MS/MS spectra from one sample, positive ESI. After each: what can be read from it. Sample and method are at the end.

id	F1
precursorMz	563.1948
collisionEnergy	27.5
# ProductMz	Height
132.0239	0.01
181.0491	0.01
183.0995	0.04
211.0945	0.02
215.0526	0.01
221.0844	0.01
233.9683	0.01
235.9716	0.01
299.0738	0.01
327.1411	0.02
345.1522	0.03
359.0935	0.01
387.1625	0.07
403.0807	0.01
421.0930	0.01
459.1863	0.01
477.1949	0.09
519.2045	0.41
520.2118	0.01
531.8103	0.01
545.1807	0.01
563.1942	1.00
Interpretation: Mass differences fit CO2 to 519.2045, C3H2O3 to 477.1949, C6H8O6 to 387.1625.

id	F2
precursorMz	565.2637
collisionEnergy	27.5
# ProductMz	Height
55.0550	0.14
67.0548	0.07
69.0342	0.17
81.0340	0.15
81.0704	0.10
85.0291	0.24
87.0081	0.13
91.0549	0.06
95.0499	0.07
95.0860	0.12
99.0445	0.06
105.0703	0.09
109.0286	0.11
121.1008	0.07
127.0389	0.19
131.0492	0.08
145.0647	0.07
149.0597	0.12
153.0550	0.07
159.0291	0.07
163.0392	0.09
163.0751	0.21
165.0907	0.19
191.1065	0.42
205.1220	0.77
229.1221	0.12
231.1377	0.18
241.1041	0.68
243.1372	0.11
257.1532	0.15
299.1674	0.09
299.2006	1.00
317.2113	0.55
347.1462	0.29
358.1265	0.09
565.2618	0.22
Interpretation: C29H41O11+; most likely C29H40O11 as [M+H]+. No structure assigned. Likely class: Prenol lipids.
Peak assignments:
- m/z 565.2618 C29H41O11+ (precursor)
- m/z 317.2113 C20H29O3+
- m/z 299.2006 C20H27O2+
- m/z 257.1532 C17H21O2+
- m/z 231.1377 C15H19O2+
- m/z 229.1221 C15H17O2+
- m/z 205.1220 C13H17O2+
- m/z 191.1065 C12H15O2+
- m/z 165.0907 C10H13O2+
- m/z 163.0751 C10H11O2+
- m/z 163.0392 C9H7O3+
- m/z 159.0291 C6H7O5+
- m/z 153.0550 C8H9O3+
- m/z 149.0597 C9H9O2+
- m/z 145.0647 C10H9O+
- m/z 131.0492 C9H7O+
- m/z 127.0389 C6H7O3+
- m/z 121.1008 C9H13+
- m/z 109.0286 C6H5O2+
- m/z 105.0703 C8H9+
- m/z 99.0445 C5H7O2+
- m/z 95.0860 C7H11+
- m/z 95.0499 C6H7O+
- m/z 91.0549 C7H7+
- m/z 87.0081 C3H3O3+
- m/z 85.0291 C4H5O2+
- m/z 81.0704 C6H9+
- m/z 81.0340 C5H5O+
- m/z 69.0342 C4H5O+
- m/z 67.0548 C5H7+
- m/z 55.0550 C4H7+

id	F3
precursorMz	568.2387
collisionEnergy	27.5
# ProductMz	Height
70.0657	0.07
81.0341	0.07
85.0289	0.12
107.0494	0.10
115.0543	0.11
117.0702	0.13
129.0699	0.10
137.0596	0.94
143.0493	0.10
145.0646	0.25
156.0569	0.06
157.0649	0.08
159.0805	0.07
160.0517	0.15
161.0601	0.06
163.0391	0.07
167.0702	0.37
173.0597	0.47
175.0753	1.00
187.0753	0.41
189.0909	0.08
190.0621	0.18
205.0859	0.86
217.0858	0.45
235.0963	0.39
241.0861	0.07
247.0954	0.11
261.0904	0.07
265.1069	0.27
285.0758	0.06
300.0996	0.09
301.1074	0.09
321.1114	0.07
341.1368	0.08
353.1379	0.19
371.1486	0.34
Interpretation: Tentatively Isoeucommin A, COc1cc(C2OCC3C(c4cc(OC)c(O)c(OC)c4)OCC23)ccc1OC1OC(CO)C(O)C(O)C1O or a related isomer (C27H34O12, [M+NH4]+).
Possible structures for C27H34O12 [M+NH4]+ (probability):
- Isoeucommin A, COc1cc(C2OCC3C(c4cc(OC)c(O)c(OC)c4)OCC23)ccc1OC1OC(CO)C(O)C(O)C1O: 0.26
- Eucommin A, COc1cc(C2OCC3C(c4cc(OC)c(OC5OC(CO)C(O)C(O)C5O)c(OC)c4)OCC23)ccc1O: 0.11
- something else: 0.63
Peak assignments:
- m/z 371.1486 C21H23O6+
- m/z 301.1074 C17H17O5+
- m/z 285.0758 C16H13O5+
- m/z 265.1069 C14H17O5+
- m/z 261.0904 C18H13O2+
- m/z 241.0861 C15H13O3+
- m/z 235.0963 C13H15O4+
- m/z 217.0858 C13H13O3+
- m/z 205.0859 C12H13O3+
- m/z 190.0621 C11H10O3+•
- m/z 189.0909 C12H13O2+
- m/z 187.0753 C12H11O2+
- m/z 175.0753 C11H11O2+
- m/z 173.0597 C11H9O2+
- m/z 167.0702 C9H11O3+
- m/z 163.0391 C9H7O3+
- m/z 161.0601 C10H9O2+
- m/z 160.0517 C10H8O2+•
- m/z 159.0805 C11H11O+
- m/z 157.0649 C11H9O+
- m/z 145.0646 C10H9O+
- m/z 143.0493 C10H7O+
- m/z 137.0596 C8H9O2+
- m/z 129.0699 C10H9+
- m/z 117.0702 C9H9+
- m/z 115.0543 C9H7+
- m/z 107.0494 C7H7O+
- m/z 85.0289 C4H5O2+
- m/z 81.0341 C5H5O+

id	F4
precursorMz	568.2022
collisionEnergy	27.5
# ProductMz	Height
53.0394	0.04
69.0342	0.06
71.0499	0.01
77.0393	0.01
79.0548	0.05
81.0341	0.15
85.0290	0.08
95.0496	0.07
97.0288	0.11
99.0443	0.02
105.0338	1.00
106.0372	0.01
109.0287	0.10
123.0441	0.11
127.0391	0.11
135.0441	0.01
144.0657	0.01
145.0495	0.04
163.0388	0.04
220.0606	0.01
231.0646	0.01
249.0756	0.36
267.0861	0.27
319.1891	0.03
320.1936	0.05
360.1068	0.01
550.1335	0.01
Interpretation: Tentatively O=C(OCC1OC(OC2OC(COC(=O)c3ccccc3)C(O)C(O)C2O)C(O)C(O)C1O)c1ccccc1 or a related isomer (C26H30O13, [M+NH4]+). Likely class: Organooxygen compounds.
Possible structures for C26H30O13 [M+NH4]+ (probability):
- O=C(OCC1OC(OC2OC(COC(=O)c3ccccc3)C(O)C(O)C2O)C(O)C(O)C1O)c1ccccc1: 0.33
- O=C(OCC1OC(OCC2OC(OC(=O)c3ccccc3)C(O)C(O)C2O)C(O)C(O)C1O)c1ccccc1: 0.27
- O=C(OCC1OC(OC2(CO)OC(COC(=O)c3ccccc3)C(O)C2O)C(O)C(O)C1O)c1ccccc1: 0.04
- something else: 0.36
Peak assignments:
- m/z 267.0861 C13H15O6+
- m/z 249.0756 C13H13O5+
- m/z 163.0388 C9H7O3+
- m/z 145.0495 C6H9O4+
- m/z 127.0391 C6H7O3+
- m/z 123.0441 C7H7O2+
- m/z 109.0287 C6H5O2+
- m/z 105.0338 C7H5O+
- m/z 97.0288 C5H5O2+
- m/z 95.0496 C6H7O+
- m/z 85.0290 C4H5O2+
- m/z 81.0341 C5H5O+
- m/z 79.0548 C6H7+
- m/z 69.0342 C4H5O+

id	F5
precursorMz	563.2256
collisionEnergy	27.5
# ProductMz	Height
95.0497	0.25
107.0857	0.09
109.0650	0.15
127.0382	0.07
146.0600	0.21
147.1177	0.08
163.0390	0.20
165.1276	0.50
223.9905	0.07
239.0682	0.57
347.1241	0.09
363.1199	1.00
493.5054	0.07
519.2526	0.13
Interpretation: Fragments with one fitting formula: 165.1276 C11H17O+, 109.0650 C7H9O+, 107.0857 C8H11+, 95.0497 C6H7O+.

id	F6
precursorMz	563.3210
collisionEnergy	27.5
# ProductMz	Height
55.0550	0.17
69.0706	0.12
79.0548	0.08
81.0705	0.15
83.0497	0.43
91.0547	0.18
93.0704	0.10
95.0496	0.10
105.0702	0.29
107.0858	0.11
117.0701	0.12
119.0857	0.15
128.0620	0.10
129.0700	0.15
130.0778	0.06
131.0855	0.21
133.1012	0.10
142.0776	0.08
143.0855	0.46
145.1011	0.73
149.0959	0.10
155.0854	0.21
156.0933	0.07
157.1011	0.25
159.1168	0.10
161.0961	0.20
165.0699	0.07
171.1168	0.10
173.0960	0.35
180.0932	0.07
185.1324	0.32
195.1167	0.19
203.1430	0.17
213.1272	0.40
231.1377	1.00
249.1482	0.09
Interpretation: C31H47O9+; most likely C31H46O9 as [M+H]+. No structure assigned. Likely class: Prenol lipids.
Peak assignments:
- m/z 249.1482 C15H21O3+
- m/z 231.1377 C15H19O2+
- m/z 213.1272 C15H17O+
- m/z 203.1430 C14H19O+
- m/z 195.1167 C15H15+
- m/z 185.1324 C14H17+
- m/z 173.0960 C12H13O+
- m/z 171.1168 C13H15+
- m/z 165.0699 C13H9+
- m/z 161.0961 C11H13O+
- m/z 159.1168 C12H15+
- m/z 157.1011 C12H13+
- m/z 155.0854 C12H11+
- m/z 149.0959 C10H13O+
- m/z 145.1011 C11H13+
- m/z 143.0855 C11H11+
- m/z 133.1012 C10H13+
- m/z 131.0855 C10H11+
- m/z 129.0700 C10H9+
- m/z 128.0620 C10H8+•
- m/z 119.0857 C9H11+
- m/z 117.0701 C9H9+
- m/z 107.0858 C8H11+
- m/z 105.0702 C8H9+
- m/z 95.0496 C6H7O+
- m/z 93.0704 C7H9+
- m/z 91.0547 C7H7+
- m/z 83.0497 C5H7O+
- m/z 81.0705 C6H9+
- m/z 79.0548 C6H7+
- m/z 69.0706 C5H9+
- m/z 55.0550 C4H7+

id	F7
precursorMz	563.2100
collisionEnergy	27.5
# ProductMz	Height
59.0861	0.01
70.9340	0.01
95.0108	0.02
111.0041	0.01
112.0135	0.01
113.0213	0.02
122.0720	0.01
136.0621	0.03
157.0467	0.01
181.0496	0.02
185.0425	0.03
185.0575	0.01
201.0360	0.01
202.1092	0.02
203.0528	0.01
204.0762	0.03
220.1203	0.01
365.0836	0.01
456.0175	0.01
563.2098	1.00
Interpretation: Best ion formula, uncertain: C26H36NaO12+.
Peak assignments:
- m/z 563.2098 C26H36NaO12+ (precursor)
- m/z 365.0836 C15H18NaO9+
- m/z 204.0762 C10H13NaO3+•
- m/z 203.0528 C6H12NaO6+
- m/z 185.0575 C10H10NaO2+
- m/z 185.0425 C6H10NaO5+
- m/z 181.0496 C9H9O4+
- m/z 157.0467 C5H10NaO4+
- m/z 122.0720 C8H10O+•
- m/z 113.0213 C3H6NaO3+
- m/z 95.0108 C3H4NaO2+
- m/z 59.0861 C4H11+

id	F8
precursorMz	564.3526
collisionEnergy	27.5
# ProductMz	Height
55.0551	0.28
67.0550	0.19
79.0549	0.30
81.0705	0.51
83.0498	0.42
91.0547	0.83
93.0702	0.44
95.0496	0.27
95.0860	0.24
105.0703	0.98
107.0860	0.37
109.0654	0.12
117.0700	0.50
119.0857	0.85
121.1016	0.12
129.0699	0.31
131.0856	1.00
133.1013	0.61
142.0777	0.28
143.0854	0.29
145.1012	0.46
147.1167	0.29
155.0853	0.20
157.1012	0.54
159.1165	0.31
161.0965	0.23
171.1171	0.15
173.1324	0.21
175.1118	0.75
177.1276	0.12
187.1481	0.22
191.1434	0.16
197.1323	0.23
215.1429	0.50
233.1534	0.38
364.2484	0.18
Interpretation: Ranked ion formulas (unconfirmed): C31H50NO8+, score 0.87. Under C31H50NO8+: fragments: 364.2484 C21H34NO4+, 233.1534 C15H21O2+, 215.1429 C15H19O+, 197.1323 C15H17+, 191.1434 C13H19O+, 187.1481 C14H19+, 177.1276 C12H17O+, 175.1118 C12H15O+, 173.1324 C13H17+, 171.1171 C13H15+, 161.0965 C11H13O+, 159.1165 C12H15+, 157.1012 C12H13+, 155.0853 C12H11+, 147.1167 C11H15+, 145.1012 C11H13+, 143.0854 C11H11+, 133.1013 C10H13+, 131.0856 C10H11+, 129.0699 C10H9+, 121.1016 C9H13+, 119.0857 C9H11+, 117.0700 C9H9+, 109.0654 C7H9O+, 107.0860 C8H11+, 105.0703 C8H9+, 95.0860 C7H11+, 95.0496 C6H7O+, 93.0702 C7H9+, 91.0547 C7H7+, 83.0498 C5H7O+, 81.0705 C6H9+, 79.0549 C6H7+, 67.0550 C5H7+, 55.0551 C4H7+.

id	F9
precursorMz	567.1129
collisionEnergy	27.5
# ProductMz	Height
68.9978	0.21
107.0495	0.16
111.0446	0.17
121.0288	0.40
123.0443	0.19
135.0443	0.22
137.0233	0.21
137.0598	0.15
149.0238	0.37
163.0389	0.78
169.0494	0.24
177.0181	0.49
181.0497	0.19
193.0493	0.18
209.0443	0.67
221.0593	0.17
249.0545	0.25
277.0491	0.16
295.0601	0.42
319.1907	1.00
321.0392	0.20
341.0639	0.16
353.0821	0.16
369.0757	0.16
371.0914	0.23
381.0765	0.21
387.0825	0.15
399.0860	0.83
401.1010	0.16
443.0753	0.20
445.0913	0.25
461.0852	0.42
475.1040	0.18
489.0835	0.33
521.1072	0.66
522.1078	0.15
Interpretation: Best ion formula, uncertain: C28H23O13+.
Peak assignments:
- m/z 521.1072 C27H21O11+
- m/z 489.0835 C26H17O10+
- m/z 475.1040 C26H19O9+
- m/z 445.0913 C25H17O8+
- m/z 443.0753 C25H15O8+
- m/z 399.0860 C24H15O6+
- m/z 381.0765 C24H13O5+
- m/z 371.0914 C23H15O5+
- m/z 369.0757 C23H13O5+
- m/z 353.0821 C23H13O4+
- m/z 295.0601 C17H11O5+
- m/z 277.0491 C17H9O4+
- m/z 249.0545 C16H9O3+
- m/z 221.0593 C15H9O2+
- m/z 209.0443 C10H9O5+
- m/z 193.0493 C10H9O4+
- m/z 181.0497 C9H9O4+
- m/z 177.0181 C9H5O4+
- m/z 169.0494 C8H9O4+
- m/z 163.0389 C9H7O3+
- m/z 149.0238 C8H5O3+
- m/z 137.0598 C8H9O2+
- m/z 137.0233 C7H5O3+
- m/z 135.0443 C8H7O2+
- m/z 123.0443 C7H7O2+
- m/z 121.0288 C7H5O2+
- m/z 111.0446 C6H7O2+
- m/z 107.0495 C7H7O+
- m/z 68.9978 C3HO2+

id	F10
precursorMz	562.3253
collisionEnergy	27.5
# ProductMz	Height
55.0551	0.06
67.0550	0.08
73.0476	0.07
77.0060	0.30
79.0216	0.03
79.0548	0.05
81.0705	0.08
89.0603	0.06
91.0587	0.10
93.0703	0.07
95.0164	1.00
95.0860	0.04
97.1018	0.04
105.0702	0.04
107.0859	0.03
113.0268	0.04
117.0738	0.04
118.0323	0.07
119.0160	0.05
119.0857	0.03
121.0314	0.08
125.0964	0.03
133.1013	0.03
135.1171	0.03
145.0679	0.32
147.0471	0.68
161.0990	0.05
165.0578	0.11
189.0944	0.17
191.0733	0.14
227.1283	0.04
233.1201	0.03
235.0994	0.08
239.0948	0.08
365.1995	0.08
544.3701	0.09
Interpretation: Fragments with one fitting formula: 93.0703 C7H9+, 89.0603 C4H9O2+, 79.0548 C6H7+.

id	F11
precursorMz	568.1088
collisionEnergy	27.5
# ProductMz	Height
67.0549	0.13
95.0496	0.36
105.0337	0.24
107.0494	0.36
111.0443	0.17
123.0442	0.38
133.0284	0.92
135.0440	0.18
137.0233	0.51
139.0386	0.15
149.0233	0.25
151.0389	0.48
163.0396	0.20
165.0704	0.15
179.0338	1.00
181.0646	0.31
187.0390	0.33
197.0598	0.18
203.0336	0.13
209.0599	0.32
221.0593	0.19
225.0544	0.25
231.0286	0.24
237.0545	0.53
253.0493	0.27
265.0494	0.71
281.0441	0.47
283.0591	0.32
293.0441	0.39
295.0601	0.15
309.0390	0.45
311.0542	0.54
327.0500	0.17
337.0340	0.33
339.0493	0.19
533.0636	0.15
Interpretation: Best ion formula, uncertain: C27H22NO13+.
Peak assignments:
- m/z 339.0493 C18H11O7+
- m/z 327.0500 C17H11O7+
- m/z 309.0390 C17H9O6+
- m/z 295.0601 C17H11O5+
- m/z 293.0441 C17H9O5+
- m/z 281.0441 C16H9O5+
- m/z 265.0494 C16H9O4+
- m/z 253.0493 C15H9O4+
- m/z 237.0545 C15H9O3+
- m/z 231.0286 C12H7O5+
- m/z 225.0544 C14H9O3+
- m/z 221.0593 C15H9O2+
- m/z 209.0599 C14H9O2+
- m/z 203.0336 C11H7O4+
- m/z 197.0598 C13H9O2+
- m/z 187.0390 C11H7O3+
- m/z 181.0646 C13H9O+
- m/z 179.0338 C9H7O4+
- m/z 165.0704 C13H9+
- m/z 163.0396 C9H7O3+
- m/z 151.0389 C8H7O3+
- m/z 149.0233 C8H5O3+
- m/z 139.0386 C7H7O3+
- m/z 137.0233 C7H5O3+
- m/z 135.0440 C8H7O2+
- m/z 133.0284 C8H5O2+
- m/z 123.0442 C7H7O2+
- m/z 111.0443 C6H7O2+
- m/z 107.0494 C7H7O+
- m/z 105.0337 C7H5O+
- m/z 95.0496 C6H7O+
- m/z 67.0549 C5H7+

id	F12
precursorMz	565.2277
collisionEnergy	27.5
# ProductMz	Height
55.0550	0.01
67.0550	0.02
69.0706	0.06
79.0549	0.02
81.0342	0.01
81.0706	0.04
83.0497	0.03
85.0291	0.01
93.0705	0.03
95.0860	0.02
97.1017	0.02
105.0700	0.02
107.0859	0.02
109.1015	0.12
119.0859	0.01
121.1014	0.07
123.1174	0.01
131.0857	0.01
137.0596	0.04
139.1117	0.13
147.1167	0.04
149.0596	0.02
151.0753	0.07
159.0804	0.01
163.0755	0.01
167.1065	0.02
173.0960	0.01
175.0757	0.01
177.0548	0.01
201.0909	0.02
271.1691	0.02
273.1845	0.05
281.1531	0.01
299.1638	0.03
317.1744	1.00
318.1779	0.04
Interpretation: C28H37O12+; most likely C28H36O12 as [M+H]+. No structure assigned.
Peak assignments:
- m/z 317.1744 C19H25O4+
- m/z 273.1845 C18H25O2+
- m/z 151.0753 C9H11O2+
- m/z 147.1167 C11H15+
- m/z 139.1117 C9H15O+
- m/z 137.0596 C8H9O2+
- m/z 121.1014 C9H13+
- m/z 109.1015 C8H13+
- m/z 81.0706 C6H9+
- m/z 69.0706 C5H9+

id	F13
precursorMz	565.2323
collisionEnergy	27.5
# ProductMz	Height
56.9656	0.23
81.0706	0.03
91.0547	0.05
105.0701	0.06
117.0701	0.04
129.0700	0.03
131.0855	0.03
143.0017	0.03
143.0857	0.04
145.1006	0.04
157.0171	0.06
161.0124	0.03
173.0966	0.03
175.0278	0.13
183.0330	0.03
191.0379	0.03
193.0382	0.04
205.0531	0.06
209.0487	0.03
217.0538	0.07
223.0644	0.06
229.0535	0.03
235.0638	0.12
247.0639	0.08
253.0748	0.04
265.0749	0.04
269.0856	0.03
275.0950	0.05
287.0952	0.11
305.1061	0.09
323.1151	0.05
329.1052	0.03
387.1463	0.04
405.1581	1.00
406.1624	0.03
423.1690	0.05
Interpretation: Fragments with one fitting formula: 105.0701 C8H9+, 91.0547 C7H7+.

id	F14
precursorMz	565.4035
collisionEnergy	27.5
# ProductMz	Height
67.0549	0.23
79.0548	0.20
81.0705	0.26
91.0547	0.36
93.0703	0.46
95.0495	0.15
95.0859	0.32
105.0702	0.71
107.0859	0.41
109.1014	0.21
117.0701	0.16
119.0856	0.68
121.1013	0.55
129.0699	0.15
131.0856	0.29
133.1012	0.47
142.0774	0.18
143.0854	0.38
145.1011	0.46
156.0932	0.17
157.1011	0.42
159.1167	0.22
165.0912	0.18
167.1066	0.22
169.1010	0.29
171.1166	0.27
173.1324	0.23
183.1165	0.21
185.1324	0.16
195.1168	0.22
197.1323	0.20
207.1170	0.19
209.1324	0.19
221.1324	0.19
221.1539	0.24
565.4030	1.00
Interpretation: Tentatively CC(C#CC1=C(C)CC(O)CC1(C)C)=CC=CC(C)=CC=CC=C(C)C=CC=C(C)C#CC1C(C)=CC(O)CC1(C)C or a related isomer (C40H52O2, [M+H]+). Likely class: Prenol lipids.
Possible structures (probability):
- violaxanthin, CC(C=CC=C(C)C=CC12OC1(C)CC(O)CC2(C)C)=CC=CC=C(C)C=CC=C(C)C=CC12OC1(C)CC(O)CC2(C)C as [M+H-2H2O]+: 0.05
- CC(C#CC1=C(C)CC(O)CC1(C)C)=CC=CC(C)=CC=CC=C(C)C=CC=C(C)C#CC1C(C)=CC(O)CC1(C)C as [M+H]+: 0.05
- something else: 0.90
Peak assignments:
- m/z 565.4030 C40H53O2+ (precursor)
- m/z 221.1539 C14H21O2+
- m/z 221.1324 C17H17+
- m/z 209.1324 C16H17+
- m/z 207.1170 C16H15+
- m/z 197.1323 C15H17+
- m/z 195.1168 C15H15+
- m/z 185.1324 C14H17+
- m/z 183.1165 C14H15+
- m/z 173.1324 C13H17+
- m/z 171.1166 C13H15+
- m/z 169.1010 C13H13+
- m/z 167.1066 C10H15O2+
- m/z 165.0912 C10H13O2+
- m/z 159.1167 C12H15+
- m/z 157.1011 C12H13+
- m/z 156.0932 C12H12+•
- m/z 145.1011 C11H13+
- m/z 143.0854 C11H11+
- m/z 142.0774 C11H10+•
- m/z 133.1012 C10H13+
- m/z 131.0856 C10H11+
- m/z 129.0699 C10H9+
- m/z 121.1013 C9H13+
- m/z 119.0856 C9H11+
- m/z 117.0701 C9H9+
- m/z 109.1014 C8H13+
- m/z 107.0859 C8H11+
- m/z 105.0702 C8H9+
- m/z 95.0859 C7H11+
- m/z 95.0495 C6H7O+
- m/z 93.0703 C7H9+
- m/z 91.0547 C7H7+
- m/z 81.0705 C6H9+
- m/z 79.0548 C6H7+
- m/z 67.0549 C5H7+

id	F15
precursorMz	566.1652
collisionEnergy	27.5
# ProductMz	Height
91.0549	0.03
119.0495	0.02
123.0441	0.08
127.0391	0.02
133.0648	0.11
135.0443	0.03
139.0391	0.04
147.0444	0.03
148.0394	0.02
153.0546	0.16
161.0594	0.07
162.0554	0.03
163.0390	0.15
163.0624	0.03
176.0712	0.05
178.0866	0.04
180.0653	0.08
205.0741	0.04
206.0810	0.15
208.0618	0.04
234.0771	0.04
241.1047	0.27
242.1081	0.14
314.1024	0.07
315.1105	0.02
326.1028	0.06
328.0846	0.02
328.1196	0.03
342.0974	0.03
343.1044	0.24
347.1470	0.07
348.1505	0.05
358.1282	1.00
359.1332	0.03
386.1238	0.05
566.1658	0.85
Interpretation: Fragments with one fitting formula: 153.0546 C8H9O3+, 123.0441 C7H7O2+.
